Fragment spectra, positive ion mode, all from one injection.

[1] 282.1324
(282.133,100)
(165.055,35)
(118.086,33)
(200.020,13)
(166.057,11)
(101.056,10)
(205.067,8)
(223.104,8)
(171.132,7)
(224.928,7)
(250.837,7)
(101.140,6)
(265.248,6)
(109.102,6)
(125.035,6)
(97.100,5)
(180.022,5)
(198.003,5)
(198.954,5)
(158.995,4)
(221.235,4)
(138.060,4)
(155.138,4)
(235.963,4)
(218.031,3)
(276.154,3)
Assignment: The ion is C14H20NO5+. A better scan would help confirm this. RT = 1.0 min

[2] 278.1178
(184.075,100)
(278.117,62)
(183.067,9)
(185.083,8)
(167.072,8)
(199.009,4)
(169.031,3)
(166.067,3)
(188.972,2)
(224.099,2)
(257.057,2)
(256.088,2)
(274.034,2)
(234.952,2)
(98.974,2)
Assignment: Formula candidates: C18H16NO2+ (score 0.80, explains 50%). The first would be C18H15NO2 as [M+H]+. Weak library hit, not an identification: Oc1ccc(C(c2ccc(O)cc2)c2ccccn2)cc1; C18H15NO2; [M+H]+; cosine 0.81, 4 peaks. RT = 2.4 min

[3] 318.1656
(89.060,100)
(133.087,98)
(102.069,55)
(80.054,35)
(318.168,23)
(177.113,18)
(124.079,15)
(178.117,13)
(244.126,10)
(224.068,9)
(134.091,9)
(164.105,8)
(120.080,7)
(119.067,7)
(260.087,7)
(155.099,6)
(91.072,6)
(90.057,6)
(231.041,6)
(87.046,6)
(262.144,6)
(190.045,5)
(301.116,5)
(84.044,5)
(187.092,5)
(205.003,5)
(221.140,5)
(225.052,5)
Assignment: Small ions: 120.080 C8H10N+, 89.060 C4H9O2+, 84.044 C4H6NO+. Often a marker: 89.060 (polyethylene glycol unit); isomers are possible. Formula: undetermined. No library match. RT = 2.6 min

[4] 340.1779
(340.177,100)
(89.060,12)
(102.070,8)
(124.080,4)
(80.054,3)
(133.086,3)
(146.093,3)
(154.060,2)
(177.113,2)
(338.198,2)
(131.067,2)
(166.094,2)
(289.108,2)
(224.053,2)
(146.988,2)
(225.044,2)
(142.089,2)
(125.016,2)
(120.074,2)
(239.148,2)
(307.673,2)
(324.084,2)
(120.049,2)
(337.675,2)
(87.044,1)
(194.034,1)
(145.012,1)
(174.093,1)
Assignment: Small ions: 133.086 C6H13O3+, 89.060 C4H9O2+, 87.044 C4H7O2+. Often a marker: 133.086 (polyethylene glycol unit), 89.060 (polyethylene glycol unit); isomers are possible. Formula: undetermined. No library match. RT = 2.6 min

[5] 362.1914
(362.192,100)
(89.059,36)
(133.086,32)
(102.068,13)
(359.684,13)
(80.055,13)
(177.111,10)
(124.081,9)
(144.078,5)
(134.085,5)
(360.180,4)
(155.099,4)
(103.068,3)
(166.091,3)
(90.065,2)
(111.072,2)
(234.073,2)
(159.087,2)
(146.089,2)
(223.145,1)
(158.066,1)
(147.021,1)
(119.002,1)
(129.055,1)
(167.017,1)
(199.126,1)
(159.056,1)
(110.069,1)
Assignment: Small ions: 133.086 C6H13O3+, 89.059 C4H9O2+. Often a marker: 133.086 (polyethylene glycol unit), 89.059 (polyethylene glycol unit); isomers are possible. Formula: undetermined. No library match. RT = 2.6 min

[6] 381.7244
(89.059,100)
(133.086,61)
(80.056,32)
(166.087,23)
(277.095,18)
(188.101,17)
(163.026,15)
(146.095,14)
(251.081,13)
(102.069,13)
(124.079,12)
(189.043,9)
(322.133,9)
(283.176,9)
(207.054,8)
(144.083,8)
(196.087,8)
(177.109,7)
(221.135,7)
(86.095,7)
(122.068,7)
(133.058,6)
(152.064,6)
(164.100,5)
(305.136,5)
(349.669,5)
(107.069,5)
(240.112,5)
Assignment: Small ions: 146.095 C10H12N+, 133.086 C6H13O3+, 89.059 C4H9O2+. Often a marker: 133.086 (polyethylene glycol unit), 89.059 (polyethylene glycol unit); isomers are possible. Formula: undetermined. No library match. RT = 2.7 min

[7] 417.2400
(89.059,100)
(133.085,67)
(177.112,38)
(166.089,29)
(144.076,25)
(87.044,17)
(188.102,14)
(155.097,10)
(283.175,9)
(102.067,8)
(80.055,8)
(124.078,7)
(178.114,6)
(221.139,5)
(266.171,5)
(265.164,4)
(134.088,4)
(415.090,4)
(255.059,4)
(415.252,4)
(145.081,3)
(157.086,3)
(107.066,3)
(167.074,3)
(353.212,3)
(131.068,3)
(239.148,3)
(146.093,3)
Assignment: Probably not a sample metabolite as such: magnesium adduct ion, MgC13H37N4O9+. RT = 2.7 min

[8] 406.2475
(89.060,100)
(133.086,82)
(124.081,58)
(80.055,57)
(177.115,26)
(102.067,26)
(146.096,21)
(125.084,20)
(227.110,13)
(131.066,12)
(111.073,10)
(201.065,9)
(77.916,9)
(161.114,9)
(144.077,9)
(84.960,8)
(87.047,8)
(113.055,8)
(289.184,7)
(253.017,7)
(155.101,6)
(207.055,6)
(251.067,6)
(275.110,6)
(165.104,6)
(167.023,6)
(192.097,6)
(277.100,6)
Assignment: Small ions: 146.096 C10H12N+, 133.086 C6H13O3+, 89.060 C4H9O2+. Often a marker: 133.086 (polyethylene glycol unit), 89.060 (polyethylene glycol unit); isomers are possible. Formula: undetermined. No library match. RT = 2.7 min

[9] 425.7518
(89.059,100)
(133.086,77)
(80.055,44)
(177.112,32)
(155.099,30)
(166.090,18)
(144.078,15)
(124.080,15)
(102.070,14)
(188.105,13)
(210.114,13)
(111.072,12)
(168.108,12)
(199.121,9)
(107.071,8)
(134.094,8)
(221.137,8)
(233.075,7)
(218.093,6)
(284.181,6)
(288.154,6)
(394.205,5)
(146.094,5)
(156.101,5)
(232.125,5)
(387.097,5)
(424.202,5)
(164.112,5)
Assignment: Small ions: 133.086 C6H13O3+, 89.059 C4H9O2+. Often a marker: 133.086 (polyethylene glycol unit), 89.059 (polyethylene glycol unit); isomers are possible. Formula: undetermined. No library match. RT = 2.7 min

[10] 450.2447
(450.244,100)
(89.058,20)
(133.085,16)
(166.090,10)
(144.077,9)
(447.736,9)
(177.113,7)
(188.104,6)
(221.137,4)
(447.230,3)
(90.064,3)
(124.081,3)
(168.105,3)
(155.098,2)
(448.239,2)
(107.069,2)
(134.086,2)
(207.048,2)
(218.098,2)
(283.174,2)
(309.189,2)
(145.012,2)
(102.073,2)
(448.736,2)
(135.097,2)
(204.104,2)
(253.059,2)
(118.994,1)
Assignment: Small ions: 107.069 C4H11O3+. Formula: undetermined. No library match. RT = 2.7 min

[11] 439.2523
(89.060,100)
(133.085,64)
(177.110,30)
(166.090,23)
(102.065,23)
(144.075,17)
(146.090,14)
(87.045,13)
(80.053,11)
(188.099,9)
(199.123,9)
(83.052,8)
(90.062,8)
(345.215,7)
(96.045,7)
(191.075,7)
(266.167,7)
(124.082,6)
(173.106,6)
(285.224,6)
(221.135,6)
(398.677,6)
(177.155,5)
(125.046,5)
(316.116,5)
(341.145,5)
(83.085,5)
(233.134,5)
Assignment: Small ions: 173.106 C11H13N2+, 102.065 C3H8N3O+, 89.060 C4H9O2+. Often a marker: 89.060 (polyethylene glycol unit); isomers are possible. Formula: undetermined. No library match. RT = 2.7 min

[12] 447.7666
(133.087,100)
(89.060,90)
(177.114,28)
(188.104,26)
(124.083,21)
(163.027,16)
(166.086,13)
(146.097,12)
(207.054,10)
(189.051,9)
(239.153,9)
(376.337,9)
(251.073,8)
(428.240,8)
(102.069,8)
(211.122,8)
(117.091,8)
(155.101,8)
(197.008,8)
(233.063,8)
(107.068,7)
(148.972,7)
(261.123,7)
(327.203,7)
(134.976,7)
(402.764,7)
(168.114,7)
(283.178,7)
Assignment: Small ions: 146.097 C10H12N+, 117.091 C6H13O2+, 89.060 C4H9O2+. Often a marker: 89.060 (polyethylene glycol unit); isomers are possible. Formula: undetermined. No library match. RT = 2.7 min

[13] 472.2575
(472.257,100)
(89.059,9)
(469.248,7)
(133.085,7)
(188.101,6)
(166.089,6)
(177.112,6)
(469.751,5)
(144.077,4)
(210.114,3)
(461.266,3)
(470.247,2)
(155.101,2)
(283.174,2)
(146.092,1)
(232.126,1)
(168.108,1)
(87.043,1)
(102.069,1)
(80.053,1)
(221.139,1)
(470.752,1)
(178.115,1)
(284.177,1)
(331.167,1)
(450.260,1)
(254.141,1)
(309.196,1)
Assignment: Small ions: 89.059 C4H9O2+, 87.043 C4H7O2+. Often a marker: 89.059 (polyethylene glycol unit); isomers are possible. Formula: undetermined. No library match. RT = 2.7 min

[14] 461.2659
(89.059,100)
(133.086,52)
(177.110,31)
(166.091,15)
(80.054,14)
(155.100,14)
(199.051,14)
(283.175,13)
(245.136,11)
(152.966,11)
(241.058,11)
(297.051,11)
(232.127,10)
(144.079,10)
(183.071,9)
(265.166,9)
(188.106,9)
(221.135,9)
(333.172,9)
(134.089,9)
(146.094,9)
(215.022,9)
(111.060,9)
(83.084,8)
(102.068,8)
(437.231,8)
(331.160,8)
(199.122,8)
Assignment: Small ions: 133.086 C6H13O3+, 89.059 C4H9O2+. Often a marker: 133.086 (polyethylene glycol unit), 89.059 (polyethylene glycol unit); isomers are possible. Formula: undetermined. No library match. RT = 2.7 min

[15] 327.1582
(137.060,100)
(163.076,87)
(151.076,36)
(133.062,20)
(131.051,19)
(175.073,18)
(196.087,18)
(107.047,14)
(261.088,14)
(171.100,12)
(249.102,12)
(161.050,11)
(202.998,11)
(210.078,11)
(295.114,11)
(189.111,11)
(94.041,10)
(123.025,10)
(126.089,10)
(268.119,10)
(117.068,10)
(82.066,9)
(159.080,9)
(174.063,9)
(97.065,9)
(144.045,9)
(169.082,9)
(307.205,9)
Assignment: The ion is C20H23O4+. A better scan would help confirm this. RT = 2.7 min

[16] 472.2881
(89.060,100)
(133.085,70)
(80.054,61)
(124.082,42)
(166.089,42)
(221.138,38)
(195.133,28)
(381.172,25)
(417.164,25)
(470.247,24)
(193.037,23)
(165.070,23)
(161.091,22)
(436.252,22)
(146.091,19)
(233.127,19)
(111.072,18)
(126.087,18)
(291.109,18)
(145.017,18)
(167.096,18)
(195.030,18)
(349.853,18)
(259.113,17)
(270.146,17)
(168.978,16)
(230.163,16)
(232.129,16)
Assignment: Small ions: 161.091 C6H13N2O3+, 146.091 C5H12N3O2+, 89.060 C4H9O2+. Often a marker: 89.060 (polyethylene glycol unit); isomers are possible. Formula: undetermined. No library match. RT = 2.7 min

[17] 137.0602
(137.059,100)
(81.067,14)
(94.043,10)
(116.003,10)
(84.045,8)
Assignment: Ion formula probably C8H9O2+. May be an in-source fragment. RT = 2.8 min

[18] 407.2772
(353.248,100) C24H33O2+ (3 H2O lost)
(371.257,99) C24H35O3+ (2 H2O lost)
(389.270,62) C24H37O4+ (H2O lost)
(372.261,33)
(390.274,23)
(343.273,22)
(354.250,22)
(325.250,20) C23H33O+ (CH6O4 lost)
(331.231,16)
(307.237,15)
(245.155,14)
(213.167,13)
(231.177,13)
(259.173,12)
(299.237,11) C21H31O+
(147.112,11)
(131.078,10)
(327.237,10)
(393.422,9)
(217.130,8)
(149.128,8)
(344.265,8)
(405.201,8)
(391.282,8)
(145.098,8)
(211.143,8)
(197.129,7)
(205.046,7)
Assignment: The ion is C24H39O5+. A better scan would help confirm this. RT = 3.0 min

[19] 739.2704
(381.129,100) C20H22NaO6+
(382.135,26)
(642.168,14) C33H31NaO12+•
(405.715,14)
(442.250,13)
(385.197,12)
(666.200,12)
(305.172,12)
(605.637,11)
(380.124,11)
(381.082,11) C17H17O10+
(298.026,10)
(137.058,10) C8H9O2+
(329.058,10)
(542.527,9)
(370.027,9)
(432.515,8)
(186.150,8)
(417.039,8) C17H14NaO11+
(443.231,8) C31H32NaO+
(366.064,7)
(463.206,7) C26H32NaO6+
(383.208,7)
(439.089,7)
(441.157,7)
(640.467,7)
(645.828,7)
(370.181,6)
Assignment: Ion formula probably C40H44NaO12+. RT = 3.1 min

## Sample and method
Source: Homo sapiens
MS platform: maXis
Study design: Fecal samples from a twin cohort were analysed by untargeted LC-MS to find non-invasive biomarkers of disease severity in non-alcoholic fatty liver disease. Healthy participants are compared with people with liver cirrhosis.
Run details: clinical group: healthy; method: reverse phase C18, ESI positive, maXis II; extract: methanol-water (1:1); material: feces
Project: twin study
MassIVE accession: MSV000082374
